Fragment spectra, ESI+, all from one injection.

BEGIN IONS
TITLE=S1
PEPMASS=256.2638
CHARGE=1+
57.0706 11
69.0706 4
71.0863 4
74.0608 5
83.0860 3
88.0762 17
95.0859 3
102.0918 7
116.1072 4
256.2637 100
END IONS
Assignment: [M+H]+ of C16H33NO; a weak lead is Palmitamide, CCCCCCCCCCCCCCCC(N)=O or something close to it. Class: Fatty Acyls. Eluted at 14.2 min.
Candidates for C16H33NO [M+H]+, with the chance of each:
Palmitamide, CCCCCCCCCCCCCCCC(N)=O, p=62%
other, p=38%
Peak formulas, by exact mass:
m/z 57.0706 C4H9+
m/z 69.0706 C5H9+
m/z 71.0863 C5H11+
m/z 74.0608 C3H8NO+
m/z 83.0860 C6H11+
m/z 88.0762 C4H10NO+
m/z 95.0859 C7H11+
m/z 102.0918 C5H12NO+
m/z 116.1072 C6H14NO+
m/z 256.2637 C16H34NO+ precursor

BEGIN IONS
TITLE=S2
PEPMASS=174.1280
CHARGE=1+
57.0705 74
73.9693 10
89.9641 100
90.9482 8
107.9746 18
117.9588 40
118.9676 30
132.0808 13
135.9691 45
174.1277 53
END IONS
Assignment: Likely formula C12H15N ([M+H]+, ion C12H16N+). Some main peaks are unassigned, so the spectrum may be mixed. Eluted at 14.3 min.

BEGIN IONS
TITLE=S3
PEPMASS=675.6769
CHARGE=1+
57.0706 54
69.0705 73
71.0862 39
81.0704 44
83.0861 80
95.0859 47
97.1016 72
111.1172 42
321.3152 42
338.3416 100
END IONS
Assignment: Composition C44H87N2O2+; not identified further. Class: Fatty Acyls. Eluted at 14.3 min.
Peak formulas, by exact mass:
m/z 57.0706 C4H9+
m/z 69.0705 C5H9+
m/z 71.0862 C5H11+
m/z 81.0704 C6H9+
m/z 83.0861 C6H11+
m/z 95.0859 C7H11+
m/z 97.1016 C7H13+
m/z 111.1172 C8H15+

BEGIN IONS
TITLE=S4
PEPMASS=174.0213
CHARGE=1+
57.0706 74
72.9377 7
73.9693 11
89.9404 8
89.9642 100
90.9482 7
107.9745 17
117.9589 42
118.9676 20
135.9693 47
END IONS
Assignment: Reads as inorganic or metal-containing ion. Eluted at 14.3 min.

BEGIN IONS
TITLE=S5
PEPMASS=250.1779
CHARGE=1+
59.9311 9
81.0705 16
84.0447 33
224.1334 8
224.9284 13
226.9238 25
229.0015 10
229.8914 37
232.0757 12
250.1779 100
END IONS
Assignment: Composition C13H25NNaO2+; not identified further. Another ion of the same compound would help confirm this. Eluted at 14.3 min.

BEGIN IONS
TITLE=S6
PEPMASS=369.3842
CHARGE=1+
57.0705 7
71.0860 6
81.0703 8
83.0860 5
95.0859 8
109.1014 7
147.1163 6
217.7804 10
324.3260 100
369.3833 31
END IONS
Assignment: Composition C23H49N2O+; not identified further. Eluted at 14.3 min.

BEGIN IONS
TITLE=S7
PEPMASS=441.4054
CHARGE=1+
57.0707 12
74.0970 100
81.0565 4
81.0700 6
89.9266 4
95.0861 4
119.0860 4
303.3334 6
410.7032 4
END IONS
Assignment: Formula candidates: C26H53N2O3+ (score 0.72, explains 58%). The first would be C26H52N2O3 as [M+H]+. Assuming C26H53N2O3+: fragments: 95.0861 C7H11+, 81.0700 C6H9+, 74.0970 C4H12N+, 57.0707 C4H9+. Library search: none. Eluted at 14.3 min.

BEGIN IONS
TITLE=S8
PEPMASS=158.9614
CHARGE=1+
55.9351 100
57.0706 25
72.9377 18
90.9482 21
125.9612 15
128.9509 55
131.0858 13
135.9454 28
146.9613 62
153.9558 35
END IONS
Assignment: Reads as inorganic or metal-containing ion. Eluted at 14.3 min.

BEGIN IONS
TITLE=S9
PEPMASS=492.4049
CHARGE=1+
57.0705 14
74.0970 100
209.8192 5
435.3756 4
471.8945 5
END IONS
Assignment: Ion formula probably C30H54NO4+. Eluted at 14.3 min.
Peak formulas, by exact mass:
m/z 57.0705 C4H9+

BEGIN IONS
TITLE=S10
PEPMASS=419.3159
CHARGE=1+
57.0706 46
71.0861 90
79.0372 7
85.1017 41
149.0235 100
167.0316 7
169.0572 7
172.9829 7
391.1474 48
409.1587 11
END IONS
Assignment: Likely formula C26H42O4 ([M+H]+, ion C26H43O4+). Class: Benzene and substituted derivatives. Eluted at 14.4 min.
Candidates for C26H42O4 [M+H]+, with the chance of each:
Diisononyl phthalate, CC(C)CCCCCCOC(=O)c1ccccc1C(=O)OCCCCCCC(C)C, p=30%
Bis(3,5,5-trimethylhexyl) phthalate, CC(CCOC(=O)c1ccccc1C(=O)OCCC(C)CC(C)(C)C)CC(C)(C)C, p=5%
bis(2,4-dimethylheptyl) benzene-1,2-dicarboxylate, CCCC(C)CC(C)COC(=O)c1ccccc1C(=O)OCC(C)CC(C)CCC, p=3%
other, p=62%
Peak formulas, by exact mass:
m/z 57.0706 C4H9+
m/z 71.0861 C5H11+
m/z 85.1017 C6H13+
m/z 149.0235 C8H5O3+

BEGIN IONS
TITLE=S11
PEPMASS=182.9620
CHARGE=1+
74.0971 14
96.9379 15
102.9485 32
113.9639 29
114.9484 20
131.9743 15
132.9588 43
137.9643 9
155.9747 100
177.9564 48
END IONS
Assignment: Reads as inorganic or metal-containing ion. Eluted at 14.4 min.

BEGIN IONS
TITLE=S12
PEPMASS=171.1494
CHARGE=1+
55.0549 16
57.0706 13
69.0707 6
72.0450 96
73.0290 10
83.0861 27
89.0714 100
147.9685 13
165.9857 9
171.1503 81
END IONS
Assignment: [M+H]+ of C9H18N2O; best candidate, uncertain: 3-Cyclohexyl-1,1-dimethylurea, CN(C)C(=O)NC1CCCCC1. Eluted at 14.4 min.
Candidates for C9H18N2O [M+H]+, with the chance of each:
3-Cyclohexyl-1,1-dimethylurea, CN(C)C(=O)NC1CCCCC1, p=69%
other, p=31%
Peak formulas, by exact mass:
m/z 55.0549 C4H7+
m/z 57.0706 C4H9+
m/z 69.0707 C5H9+
m/z 72.0450 C3H6NO+
m/z 83.0861 C6H11+
m/z 89.0714 C3H9N2O+
m/z 171.1503 C9H19N2O+ precursor

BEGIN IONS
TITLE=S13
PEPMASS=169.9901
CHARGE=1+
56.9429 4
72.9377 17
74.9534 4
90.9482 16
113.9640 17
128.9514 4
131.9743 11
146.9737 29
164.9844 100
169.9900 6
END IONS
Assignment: Reads as inorganic or metal-containing ion. Eluted at 14.5 min.

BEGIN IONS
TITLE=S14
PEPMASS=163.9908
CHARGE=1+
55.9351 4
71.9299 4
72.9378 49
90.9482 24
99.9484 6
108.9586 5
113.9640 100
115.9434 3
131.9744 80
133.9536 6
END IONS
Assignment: Reads as inorganic or metal-containing ion. Eluted at 14.5 min.

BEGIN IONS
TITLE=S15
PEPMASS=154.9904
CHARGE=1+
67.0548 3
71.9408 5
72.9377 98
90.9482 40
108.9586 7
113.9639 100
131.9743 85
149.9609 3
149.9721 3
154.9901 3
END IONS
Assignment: Reads as inorganic or metal-containing ion. Eluted at 14.5 min.

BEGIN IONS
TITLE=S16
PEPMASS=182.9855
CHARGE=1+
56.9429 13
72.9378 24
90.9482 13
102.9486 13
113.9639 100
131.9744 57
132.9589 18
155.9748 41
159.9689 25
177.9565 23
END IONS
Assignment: Reads as inorganic or metal-containing ion. Eluted at 14.5 min.

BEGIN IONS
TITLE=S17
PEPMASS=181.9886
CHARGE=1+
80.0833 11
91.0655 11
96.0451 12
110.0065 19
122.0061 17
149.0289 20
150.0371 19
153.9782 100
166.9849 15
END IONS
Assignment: Reads as inorganic or metal-containing ion. A better scan would help confirm this. Eluted at 14.5 min.

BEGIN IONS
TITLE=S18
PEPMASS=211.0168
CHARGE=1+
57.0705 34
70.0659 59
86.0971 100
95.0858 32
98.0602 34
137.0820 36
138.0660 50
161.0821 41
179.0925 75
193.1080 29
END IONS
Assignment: Formula: undetermined. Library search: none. Eluted at 14.5 min.

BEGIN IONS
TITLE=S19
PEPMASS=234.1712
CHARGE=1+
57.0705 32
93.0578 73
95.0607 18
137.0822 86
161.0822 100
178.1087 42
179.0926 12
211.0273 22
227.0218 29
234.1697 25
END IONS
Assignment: Likely formula C12H19N5 ([M+H]+, ion C12H20N5+). Eluted at 14.7 min.
Peak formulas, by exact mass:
m/z 57.0705 C4H9+
m/z 93.0578 C6H7N+•
m/z 137.0822 C6H9N4+
m/z 161.0822 C8H9N4+
m/z 178.1087 C8H12N5+
m/z 234.1697 C12H20N5+ precursor

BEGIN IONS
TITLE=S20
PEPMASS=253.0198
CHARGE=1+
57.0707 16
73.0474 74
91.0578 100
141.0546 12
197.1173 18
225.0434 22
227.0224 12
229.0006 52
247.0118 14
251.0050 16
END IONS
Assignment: Probably not a sample metabolite as such: iron adduct ion, FeC7H17O4S+. Eluted at 14.8 min.

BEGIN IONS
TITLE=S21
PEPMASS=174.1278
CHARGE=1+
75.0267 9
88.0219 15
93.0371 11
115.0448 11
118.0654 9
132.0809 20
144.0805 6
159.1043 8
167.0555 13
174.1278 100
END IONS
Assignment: [M+H]+ of C12H15N; best candidate, uncertain: 2,2,4-Trimethyl-1,2-dihydroquinoline, CC1=CC(C)(C)Nc2ccccc21. Eluted at 14.9 min.

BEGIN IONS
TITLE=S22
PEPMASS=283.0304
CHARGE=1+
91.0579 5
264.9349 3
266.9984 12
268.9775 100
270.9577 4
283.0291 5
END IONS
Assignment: Reads as inorganic or metal-containing ion. Eluted at 14.9 min.

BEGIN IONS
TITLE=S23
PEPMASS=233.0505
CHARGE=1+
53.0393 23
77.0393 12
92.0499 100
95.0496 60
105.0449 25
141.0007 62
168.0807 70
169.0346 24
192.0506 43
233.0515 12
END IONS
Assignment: Losses from the precursor: CH2O2 + H2O to 169.0346. By mass alone: 105.0449 C6H5N2+, 92.0499 C6H6N+, 77.0393 C6H5+. Formula: undetermined. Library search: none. Eluted at 15.0 min.

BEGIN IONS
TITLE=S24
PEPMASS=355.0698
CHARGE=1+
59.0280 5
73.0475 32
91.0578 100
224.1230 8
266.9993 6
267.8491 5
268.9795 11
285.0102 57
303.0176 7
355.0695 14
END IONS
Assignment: Reads as siloxane background ion. Eluted at 15.0 min.

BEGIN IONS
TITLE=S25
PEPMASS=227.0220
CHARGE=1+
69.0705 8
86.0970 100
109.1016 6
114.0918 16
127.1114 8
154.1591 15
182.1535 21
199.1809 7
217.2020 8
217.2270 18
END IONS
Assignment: By mass alone: 69.0705 C5H9+. Formula: undetermined. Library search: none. Eluted at 15.0 min.

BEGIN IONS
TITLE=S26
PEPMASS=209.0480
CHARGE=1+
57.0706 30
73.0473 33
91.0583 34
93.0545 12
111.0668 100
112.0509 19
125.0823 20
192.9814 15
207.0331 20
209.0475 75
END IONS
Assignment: By mass alone: 111.0668 C4H7N4+, 93.0545 C3H9O3+. Formula: undetermined. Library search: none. Eluted at 15.2 min.

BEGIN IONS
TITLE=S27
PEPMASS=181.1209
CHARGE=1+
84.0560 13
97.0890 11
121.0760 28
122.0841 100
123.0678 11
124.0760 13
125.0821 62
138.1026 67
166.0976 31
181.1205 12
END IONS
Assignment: By mass alone: 166.0976 C8H12N3O+, 138.1026 C7H12N3+, 125.0821 C5H9N4+, 124.0760 C7H10NO+, 121.0760 C7H9N2+, 84.0560 C3H6N3+. Formula: undetermined. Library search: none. Eluted at 15.2 min.

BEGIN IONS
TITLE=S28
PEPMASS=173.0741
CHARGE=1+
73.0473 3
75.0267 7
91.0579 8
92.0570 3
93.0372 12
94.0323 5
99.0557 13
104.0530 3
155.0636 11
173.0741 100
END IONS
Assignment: Losses from the precursor: H2O to 155.0636. Formula candidates: C7H13N2OS+ (score 0.80, explains 58%). Assuming C7H13N2OS+: fragments: 155.0636 C7H11N2S+, 104.0530 C4H10NS+, 99.0557 C4H7N2O+, 94.0323 C2H8NOS+, 93.0372 C3H9OS+, 91.0579 C4H11S+, 75.0267 C3H7S+. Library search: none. Eluted at 15.3 min.

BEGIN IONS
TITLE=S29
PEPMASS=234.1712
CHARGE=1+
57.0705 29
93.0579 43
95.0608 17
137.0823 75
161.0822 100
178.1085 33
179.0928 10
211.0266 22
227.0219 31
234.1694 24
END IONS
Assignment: Likely formula C12H19N5 ([M+H]+, ion C12H20N5+). Eluted at 15.4 min.
Peak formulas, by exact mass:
m/z 57.0705 C4H9+
m/z 93.0579 C6H7N+•
m/z 95.0608 C5H7N2+
m/z 137.0823 C6H9N4+
m/z 161.0822 C8H9N4+
m/z 178.1085 C8H12N5+
m/z 234.1694 C12H20N5+ precursor

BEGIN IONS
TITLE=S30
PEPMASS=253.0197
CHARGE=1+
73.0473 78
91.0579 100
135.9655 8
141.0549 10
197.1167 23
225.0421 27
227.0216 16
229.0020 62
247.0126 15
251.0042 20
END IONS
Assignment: Probably not a sample metabolite as such: iron adduct ion, FeC7H17O4S+. Eluted at 15.4 min.

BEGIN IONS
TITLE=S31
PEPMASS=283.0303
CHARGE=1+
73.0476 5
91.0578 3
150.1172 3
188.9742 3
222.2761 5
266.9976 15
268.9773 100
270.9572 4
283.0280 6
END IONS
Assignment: Reads as inorganic or metal-containing ion. Eluted at 15.5 min.

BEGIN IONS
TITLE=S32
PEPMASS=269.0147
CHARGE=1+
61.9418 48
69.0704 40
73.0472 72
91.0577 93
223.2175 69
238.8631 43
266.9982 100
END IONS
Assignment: Reads as siloxane background ion. A better scan would help confirm this. Eluted at 15.5 min.

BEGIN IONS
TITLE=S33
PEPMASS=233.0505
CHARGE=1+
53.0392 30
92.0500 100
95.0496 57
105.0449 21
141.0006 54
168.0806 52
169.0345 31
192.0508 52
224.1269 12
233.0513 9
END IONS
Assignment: Losses from the precursor: CH2O2 + H2O to 169.0345. By mass alone: 105.0449 C6H5N2+, 92.0500 C6H6N+. Formula: undetermined. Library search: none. Eluted at 15.7 min.

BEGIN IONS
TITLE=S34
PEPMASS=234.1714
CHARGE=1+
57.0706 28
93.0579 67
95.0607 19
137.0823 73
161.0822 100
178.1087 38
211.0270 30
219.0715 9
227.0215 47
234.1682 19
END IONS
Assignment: Likely formula C12H19N5 ([M+H]+, ion C12H20N5+). Eluted at 15.9 min.
Peak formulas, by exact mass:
m/z 57.0706 C4H9+
m/z 93.0579 C6H7N+•
m/z 137.0823 C6H9N4+
m/z 161.0822 C8H9N4+
m/z 178.1087 C8H12N5+

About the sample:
MS platform: Q Exactive HF
Preparation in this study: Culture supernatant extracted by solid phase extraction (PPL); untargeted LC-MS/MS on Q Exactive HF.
Study design: Exo-metabolomics of culture supernatant from iron oxidizing bacteria, compared with medium blanks. Supernatants were solid phase extracted and analysed by untargeted LC-MS/MS.
Material: culture supernatant
Extract: solid phase extraction (PPL)
Study: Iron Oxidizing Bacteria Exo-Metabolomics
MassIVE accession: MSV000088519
